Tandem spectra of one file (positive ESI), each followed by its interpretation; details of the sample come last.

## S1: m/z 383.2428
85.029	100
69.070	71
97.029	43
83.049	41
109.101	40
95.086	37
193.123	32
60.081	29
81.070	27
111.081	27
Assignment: Tentative composition C21H35O6+. (p = 0.57). Eluted at 4.5 min.
Peaks:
  69.070: C5H9+
  81.070: C6H9+
  83.049: C5H7O+
  85.029: C4H5O2+
  95.086: C7H11+
  97.029: C5H5O2+
  109.101: C8H13+
  111.081: C7H11O+
  193.123: C12H17O2+

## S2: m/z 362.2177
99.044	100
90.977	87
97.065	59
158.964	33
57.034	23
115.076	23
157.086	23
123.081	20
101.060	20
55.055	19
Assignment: C17H32NO7+; most likely C17H28O7 as [M+NH4]+. No structure assigned. (p = 0.89). Eluted at 4.5 min.
Peaks:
  55.055: C4H7+
  57.034: C3H5O+
  97.065: C6H9O+
  99.044: C5H7O2+
  101.060: C5H9O2+
  115.076: C6H11O2+
  123.081: C8H11O+
  157.086: C8H13O3+

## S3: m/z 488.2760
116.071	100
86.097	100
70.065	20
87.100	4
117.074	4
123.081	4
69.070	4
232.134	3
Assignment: Tentative composition C26H38N3O6+. (p = 0.88). Eluted at 4.5 min.
Peaks:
  70.065: C4H8N+
  86.097: C5H12N+
  116.071: C5H10NO2+

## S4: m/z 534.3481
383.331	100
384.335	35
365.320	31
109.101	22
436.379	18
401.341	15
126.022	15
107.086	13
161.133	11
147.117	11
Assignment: By mass alone: 161.133 C12H17+, 147.117 C11H15+, 109.101 C8H13+, 107.086 C8H11+. Eluted at 4.5 min.

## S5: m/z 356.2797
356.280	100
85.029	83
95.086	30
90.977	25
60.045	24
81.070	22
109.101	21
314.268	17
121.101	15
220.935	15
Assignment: Ion formula C20H38NO4+; adduct and structure open. A better scan would help confirm this. (p = 0.97). Eluted at 4.6 min.
Peaks:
  60.045: C2H6NO+
  81.070: C6H9+
  85.029: C4H5O2+
  95.086: C7H11+
  109.101: C8H13+
  121.101: C9H13+
  356.280: precursor

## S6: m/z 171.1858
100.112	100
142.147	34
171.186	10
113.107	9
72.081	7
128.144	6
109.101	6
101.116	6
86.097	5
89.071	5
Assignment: C10H23N2+; most likely C10H22N2 as [M+H]+. No structure assigned. (p = 0.88). Eluted at 4.6 min.
Chance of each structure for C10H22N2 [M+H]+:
  N,N,N',N'-tetraethylethene-1,2-diamine, CCN(C=CN(CC)CC)CC, p=0.17
  other, p=0.83
Peaks:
  72.081: C4H10N+ loss of C6H13N
  86.097: C5H12N+ loss of C5H11N
  100.112: C6H14N+ loss of C4H9N
  113.107: C6H13N2+ loss of C4H10
  128.144: C8H18N+ loss of C2H5N
  171.186: precursor

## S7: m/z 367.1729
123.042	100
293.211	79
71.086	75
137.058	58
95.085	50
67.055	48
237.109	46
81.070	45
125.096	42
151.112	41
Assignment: Tentative composition C17H28NaO7+. (p = 0.53). Eluted at 4.6 min.
Peaks:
  67.055: C5H7+
  71.086: C5H11+
  81.070: C6H9+
  95.085: C7H11+
  123.042: C5H8NaO2+
  125.096: C8H13O+
  137.058: C6H10NaO2+
  151.112: C10H15O+
  237.109: C11H18NaO4+

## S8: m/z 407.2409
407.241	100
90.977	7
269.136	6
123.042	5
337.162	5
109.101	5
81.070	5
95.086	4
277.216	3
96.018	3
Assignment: Tentative composition C21H36NaO6+. (p = 0.59). Eluted at 4.7 min.
Peaks:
  81.070: C6H9+
  95.086: C7H11+
  109.101: C8H13+
  123.042: C5H8NaO2+
  269.136: C12H22NaO5+
  277.216: C18H29O2+
  337.162: C16H26NaO6+ loss of C5H10
  407.241: precursor

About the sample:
Sample origin: Mus musculus
MS platform: Q Exactive
Study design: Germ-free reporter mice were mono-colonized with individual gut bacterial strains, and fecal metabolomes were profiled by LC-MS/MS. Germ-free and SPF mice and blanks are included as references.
Treatment: mono-colonized with Ruminococcus gnavus
Material: feces
Study: Mono-Colonized GF Reporter Mice
Keywords: Germ-free, Mouse
